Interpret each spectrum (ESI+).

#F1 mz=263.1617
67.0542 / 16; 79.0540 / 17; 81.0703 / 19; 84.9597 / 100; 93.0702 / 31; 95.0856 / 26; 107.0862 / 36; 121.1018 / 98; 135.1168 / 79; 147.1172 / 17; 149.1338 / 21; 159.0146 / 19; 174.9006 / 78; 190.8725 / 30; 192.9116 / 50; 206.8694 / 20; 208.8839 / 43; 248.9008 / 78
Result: Likely inorganic or metal-containing ion. This scan alone may not settle the call. The spectrum may be mixed. RT = 13.0 min Energy setting: 32.

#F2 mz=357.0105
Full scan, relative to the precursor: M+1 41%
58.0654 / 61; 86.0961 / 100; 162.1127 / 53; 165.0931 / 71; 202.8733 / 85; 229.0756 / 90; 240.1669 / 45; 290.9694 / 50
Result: Likely inorganic or metal-containing ion. This scan alone may not settle the call. RT = 13.0 min Energy setting: 32.

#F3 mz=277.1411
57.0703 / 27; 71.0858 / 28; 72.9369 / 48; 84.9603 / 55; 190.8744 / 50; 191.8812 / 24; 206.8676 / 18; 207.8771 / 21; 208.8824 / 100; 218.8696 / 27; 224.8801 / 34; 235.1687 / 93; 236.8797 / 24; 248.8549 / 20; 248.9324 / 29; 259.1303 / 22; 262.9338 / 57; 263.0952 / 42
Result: Likely inorganic or metal-containing ion. The spectrum may be mixed. RT = 12.9 min Energy setting: 32.

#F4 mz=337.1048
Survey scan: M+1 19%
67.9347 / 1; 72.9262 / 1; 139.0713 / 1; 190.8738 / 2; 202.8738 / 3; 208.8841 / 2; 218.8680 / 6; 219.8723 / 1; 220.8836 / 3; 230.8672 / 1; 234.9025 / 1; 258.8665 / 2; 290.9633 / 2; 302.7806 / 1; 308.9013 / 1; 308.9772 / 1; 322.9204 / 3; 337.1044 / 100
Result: Composition C18H18NaO5+; not identified further. This ion alone may not settle the call. RT = 13.0 min Energy setting: 32.

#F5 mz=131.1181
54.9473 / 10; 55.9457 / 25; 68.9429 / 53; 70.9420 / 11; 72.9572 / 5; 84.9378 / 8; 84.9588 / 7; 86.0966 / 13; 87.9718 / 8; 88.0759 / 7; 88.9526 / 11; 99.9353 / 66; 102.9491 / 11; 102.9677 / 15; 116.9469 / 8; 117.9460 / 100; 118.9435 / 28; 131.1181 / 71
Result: Likely inorganic or metal-containing ion. The spectrum may be mixed. RT = 12.9 min Energy setting: 32.

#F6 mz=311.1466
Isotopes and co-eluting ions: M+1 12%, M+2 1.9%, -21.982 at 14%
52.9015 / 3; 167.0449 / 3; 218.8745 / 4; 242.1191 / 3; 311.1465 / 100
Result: Ion formula probably C14H24NaO6+. This scan alone may not settle the call. RT = 12.9 min Energy setting: 32.

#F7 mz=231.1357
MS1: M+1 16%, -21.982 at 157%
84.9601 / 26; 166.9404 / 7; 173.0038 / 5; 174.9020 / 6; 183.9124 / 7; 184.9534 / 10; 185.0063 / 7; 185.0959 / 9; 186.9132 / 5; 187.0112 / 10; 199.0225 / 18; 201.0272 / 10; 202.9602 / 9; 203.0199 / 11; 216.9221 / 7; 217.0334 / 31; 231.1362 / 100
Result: Ion formula probably C13H20NaO2+. This ion alone may not settle the call. RT = 13.0 min Energy setting: 32.

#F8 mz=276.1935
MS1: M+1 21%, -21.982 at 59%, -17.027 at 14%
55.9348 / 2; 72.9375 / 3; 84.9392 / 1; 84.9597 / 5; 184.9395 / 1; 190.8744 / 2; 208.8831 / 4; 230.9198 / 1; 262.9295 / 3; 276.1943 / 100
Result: Likely inorganic or metal-containing ion. RT = 12.9 min Energy setting: 32.

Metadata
Organism: Homo sapiens
MS platform: Thermo Q Exactive HF-X Orbitrap
Study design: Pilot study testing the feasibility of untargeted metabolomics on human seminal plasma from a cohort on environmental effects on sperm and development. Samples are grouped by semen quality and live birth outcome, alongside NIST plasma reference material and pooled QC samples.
Material: NIST SRM 1950 blood plasma
Run type: standard
This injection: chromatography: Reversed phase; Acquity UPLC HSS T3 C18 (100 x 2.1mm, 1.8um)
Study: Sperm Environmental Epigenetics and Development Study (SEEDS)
